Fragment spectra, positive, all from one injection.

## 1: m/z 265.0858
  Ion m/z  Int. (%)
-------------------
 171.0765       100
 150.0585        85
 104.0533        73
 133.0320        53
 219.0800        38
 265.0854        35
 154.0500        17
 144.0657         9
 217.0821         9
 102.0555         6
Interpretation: Likely CSCCC(NC(=O)CC(N)C(=O)O)C(=O)O (C9H16N2O5S, [M+H]+). Estimated probability 0.77. Eluted at 29 s.
Peaks:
  m/z 102.0555 C4H8NO2+ (C5H9NO3S lost)
  m/z 104.0533 C4H10NS+ (C5H7NO5 lost)
  m/z 133.0320 C5H9O2S+ (C4H8N2O3 lost)
  m/z 144.0657 C6H10NO3+ (C3H7NO2S lost)
  m/z 150.0585 C5H12NO2S+ (C4H5NO3 lost)
  m/z 154.0500 C7H8NO3+ (C2H9NO2S lost)
  m/z 171.0765 C7H11N2O3+ (C2H6O2S lost)
  m/z 217.0821 C8H13N2O5+ (CH4S lost)
  m/z 219.0800 C8H15N2O3S+ (CH2O2 lost)
  m/z 265.0854 C9H17N2O5S+ (precursor)
Possible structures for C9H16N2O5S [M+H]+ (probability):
  CSCCC(NC(=O)CC(N)C(=O)O)C(=O)O, p=0.77
  not listed, p=0.23

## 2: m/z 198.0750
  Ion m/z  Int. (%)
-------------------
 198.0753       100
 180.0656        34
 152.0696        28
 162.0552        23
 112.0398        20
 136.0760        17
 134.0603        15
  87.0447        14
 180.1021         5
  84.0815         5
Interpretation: Likely formula C9H11NO4 ([M+H]+, ion C9H12NO4+). Estimated probability 0.75. Eluted at 30 s.
Peaks:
  m/z 84.0815 C5H10N+ (C4H2O4 lost)
  m/z 87.0447 C4H7O2+ (C5H5NO2 lost)
  m/z 112.0398 C5H6NO2+ (C4H6O2 lost)
  m/z 134.0603 C8H8NO+ (CH2O2 + H2O lost)
  m/z 136.0760 C8H10NO+ (CH2O3 lost)
  m/z 162.0552 C9H8NO2+ (2 H2O lost)
  m/z 180.0656 C9H10NO3+ (H2O lost)
  m/z 198.0753 C9H12NO4+ (precursor)

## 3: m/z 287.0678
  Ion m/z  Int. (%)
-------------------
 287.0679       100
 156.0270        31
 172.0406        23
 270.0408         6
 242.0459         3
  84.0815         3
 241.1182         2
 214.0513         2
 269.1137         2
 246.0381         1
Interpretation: Likely CSCCC(NC(=O)CC(N)C(=O)O)C(=O)O (C9H16N2O5S, [M+Na]+). Estimated probability 0.73. Eluted at 30 s.
Peaks:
  m/z 84.0815 C5H10N+
  m/z 156.0270 C4H7NNaO4+ (C5H9NOS lost)
  m/z 172.0406 C5H11NNaO2S+ (C4H5NO3 lost)
  m/z 214.0513 C7H13NNaO3S+ (C2H3NO2 lost)
  m/z 242.0459 C8H13NNaO4S+ (CH3NO lost)
  m/z 270.0408 C9H13NNaO5S+ (NH3 lost)
  m/z 287.0679 C9H16N2NaO5S+ (precursor)
Possible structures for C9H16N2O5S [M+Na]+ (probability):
  CSCCC(NC(=O)CC(N)C(=O)O)C(=O)O, p=0.73
  not listed, p=0.27

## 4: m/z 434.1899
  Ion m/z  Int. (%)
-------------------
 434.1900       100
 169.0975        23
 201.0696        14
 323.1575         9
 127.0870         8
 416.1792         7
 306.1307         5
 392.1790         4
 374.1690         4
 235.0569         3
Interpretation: Likely formula C17H31N5O4S2 ([M+H]+, ion C17H32N5O4S2+). Likely class: Carboxylic acids and derivatives. Estimated probability 0.86. Eluted at 33 s.
Peaks:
  m/z 127.0870 C6H11N2O+
  m/z 169.0975 C8H13N2O2+
  m/z 235.0569 C8H15N2O2S2+ (C9H17N3O2 lost)
  m/z 306.1307 C12H24N3O2S2+ (C5H8N2O2 lost)
  m/z 323.1575 C12H27N4O2S2+ (C5H5NO2 lost)
  m/z 374.1690 C15H28N5O2S2+ (C2H4O2 lost)
  m/z 392.1790 C15H30N5O3S2+ (C2H2O lost)
  m/z 416.1792 C17H30N5O3S2+ (H2O lost)
  m/z 434.1900 C17H32N5O4S2+ (precursor)

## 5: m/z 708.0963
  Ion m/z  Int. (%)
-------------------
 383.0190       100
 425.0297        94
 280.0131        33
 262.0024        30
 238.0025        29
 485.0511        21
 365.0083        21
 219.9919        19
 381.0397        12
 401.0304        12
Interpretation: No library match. Candidate ion formulas, none certain: C40H22NO10S+ 0.09. Eluted at 37 s.

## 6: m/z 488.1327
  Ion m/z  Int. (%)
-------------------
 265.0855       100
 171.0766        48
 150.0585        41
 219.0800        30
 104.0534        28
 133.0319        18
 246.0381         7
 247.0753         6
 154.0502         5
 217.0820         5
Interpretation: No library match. No confident formula. Fragments with one fitting formula: 171.0766 C7H11N2O3+, 154.0502 C7H8NO3+. Eluted at 37 s.

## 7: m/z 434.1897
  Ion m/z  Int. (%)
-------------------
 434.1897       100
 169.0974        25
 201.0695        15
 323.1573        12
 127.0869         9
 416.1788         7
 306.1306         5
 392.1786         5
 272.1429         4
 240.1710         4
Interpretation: Likely formula C17H31N5O4S2 ([M+H]+, ion C17H32N5O4S2+). Likely class: Carboxylic acids and derivatives. Estimated probability 0.86. Eluted at 39 s.
Peaks:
  m/z 127.0869 C6H11N2O+
  m/z 169.0974 C8H13N2O2+
  m/z 240.1710 C12H22N3O2+ (C5H10N2O2S2 lost)
  m/z 272.1429 C12H22N3O2S+ (C5H10N2O2S lost)
  m/z 306.1306 C12H24N3O2S2+ (C5H8N2O2 lost)
  m/z 323.1573 C12H27N4O2S2+ (C5H5NO2 lost)
  m/z 392.1786 C15H30N5O3S2+ (C2H2O lost)
  m/z 416.1788 C17H30N5O3S2+ (H2O lost)
  m/z 434.1897 C17H32N5O4S2+ (precursor)

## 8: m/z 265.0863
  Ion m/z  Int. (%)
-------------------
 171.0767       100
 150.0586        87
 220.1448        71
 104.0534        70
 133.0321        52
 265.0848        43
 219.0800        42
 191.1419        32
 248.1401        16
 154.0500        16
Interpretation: Likely formula C9H16N2O5S ([M+H]+, ion C9H17N2O5S+). Likely class: Carboxylic acids and derivatives. Estimated probability 0.81. Eluted at 40 s.
Peaks:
  m/z 104.0534 C4H10NS+ (C5H7NO5 lost)
  m/z 133.0321 C5H9O2S+ (C4H8N2O3 lost)
  m/z 150.0586 C5H12NO2S+ (C4H5NO3 lost)
  m/z 154.0500 C7H8NO3+ (C2H9NO2S lost)
  m/z 171.0767 C7H11N2O3+ (C2H6O2S lost)
  m/z 219.0800 C8H15N2O3S+ (CH2O2 lost)
  m/z 265.0848 C9H17N2O5S+ (precursor)
Possible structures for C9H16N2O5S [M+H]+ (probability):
  CSCCC(NC(=O)CC(N)C(=O)O)C(=O)O, p=0.23
  Asp-Met, CSCCC(NC(=O)C(N)CC(=O)O)C(=O)O, p=0.13
  not listed, p=0.64

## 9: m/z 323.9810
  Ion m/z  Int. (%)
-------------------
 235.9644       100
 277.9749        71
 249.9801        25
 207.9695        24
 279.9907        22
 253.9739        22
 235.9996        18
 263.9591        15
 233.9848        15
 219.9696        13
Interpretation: Reads as metal adduct ion. Estimated probability 0.52. Eluted at 42 s.

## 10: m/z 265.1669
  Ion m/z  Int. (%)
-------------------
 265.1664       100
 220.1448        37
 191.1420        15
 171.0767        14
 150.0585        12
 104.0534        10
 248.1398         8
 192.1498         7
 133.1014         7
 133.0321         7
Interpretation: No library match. No confident formula. Precursor loses NH3 to 248.1398, CH3NO to 220.1448. Fragments with one fitting formula: 133.1014 C10H13+. Eluted at 43 s.

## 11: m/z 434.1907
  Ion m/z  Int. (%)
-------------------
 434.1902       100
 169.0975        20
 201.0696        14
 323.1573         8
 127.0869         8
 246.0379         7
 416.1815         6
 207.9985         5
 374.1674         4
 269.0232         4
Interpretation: Ion formula probably C17H32N5O4S2+. Estimated probability 0.53. Eluted at 44 s.
Peaks:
  m/z 127.0869 C6H11N2O+
  m/z 169.0975 C8H13N2O2+
  m/z 246.0379 C8H12N3O2S2+ (C9H20N2O2 lost)
  m/z 323.1573 C12H27N4O2S2+ (C5H5NO2 lost)
  m/z 374.1674 C15H28N5O2S2+ (C2H4O2 lost)
  m/z 416.1815 C17H30N5O3S2+ (H2O lost)
  m/z 434.1902 C17H32N5O4S2+ (precursor)

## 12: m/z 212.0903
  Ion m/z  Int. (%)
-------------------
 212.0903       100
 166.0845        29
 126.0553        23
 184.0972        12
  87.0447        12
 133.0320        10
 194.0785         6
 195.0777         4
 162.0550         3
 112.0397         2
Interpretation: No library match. No confident formula. Precursor loses CH2O2 to 166.0845. Fragments with one fitting formula: 126.0553 C6H8NO2+, 112.0397 C5H6NO2+, 87.0447 C4H7O2+. Eluted at 45 s.

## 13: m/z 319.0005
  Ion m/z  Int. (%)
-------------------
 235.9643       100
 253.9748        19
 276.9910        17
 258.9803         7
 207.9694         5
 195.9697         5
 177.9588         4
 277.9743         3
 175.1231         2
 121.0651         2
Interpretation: Reads as inorganic or metal-containing ion. Estimated probability 0.80. Eluted at 46 s.

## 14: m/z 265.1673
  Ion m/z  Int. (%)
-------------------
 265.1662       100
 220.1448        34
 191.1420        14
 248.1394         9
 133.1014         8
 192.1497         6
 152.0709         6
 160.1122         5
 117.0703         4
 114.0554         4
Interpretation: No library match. Candidate ion formulas, none certain: C13H21N4O2+ 0.66. Top candidate: [M+H]+ of C13H20N4O2. If C13H21N4O2+: main product ions: 248.1394 C13H18N3O2+, 220.1448 C12H18N3O+, 192.1497 C11H18N3+, 160.1122 C11H14N+, 152.0709 C8H10NO2+, 133.1014 C10H13+, 117.0703 C9H9+, 114.0554 C5H8NO2+. Eluted at 49 s.

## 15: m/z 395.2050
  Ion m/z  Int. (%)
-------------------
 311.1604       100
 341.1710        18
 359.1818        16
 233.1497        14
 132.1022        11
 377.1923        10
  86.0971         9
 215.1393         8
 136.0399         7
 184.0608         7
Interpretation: Likely formula C16H30N2O9 ([M+H]+, ion C16H31N2O9+). Likely class: Carboxylic acids and derivatives. Estimated probability 0.87. Eluted at 51 s.
Peaks:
  m/z 86.0971 C5H12N+
  m/z 132.1022 C6H14NO2+
  m/z 136.0399 C7H6NO2+
  m/z 184.0608 C8H10NO4+
  m/z 215.1393 C10H19N2O3+ (C6H12O6 lost)
  m/z 233.1497 C10H21N2O4+ (C6H10O5 lost)
  m/z 311.1604 C15H23N2O5+ (CH8O4 lost)
  m/z 341.1710 C16H25N2O6+ (3 H2O lost)
  m/z 359.1818 C16H27N2O7+ (2 H2O lost)
  m/z 377.1923 C16H29N2O8+ (H2O lost)

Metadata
Source: Mus musculus
Instrument: Q Exactive
Preparation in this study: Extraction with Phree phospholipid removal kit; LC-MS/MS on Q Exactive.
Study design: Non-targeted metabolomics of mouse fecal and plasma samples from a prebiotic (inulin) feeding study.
This injection: material: feces; treatment: inulin prebiotic; extract: Phree phospholipid removal kit
Study: Plasma and Fecal Samples
Tags: metabolomics, plasma
Accession: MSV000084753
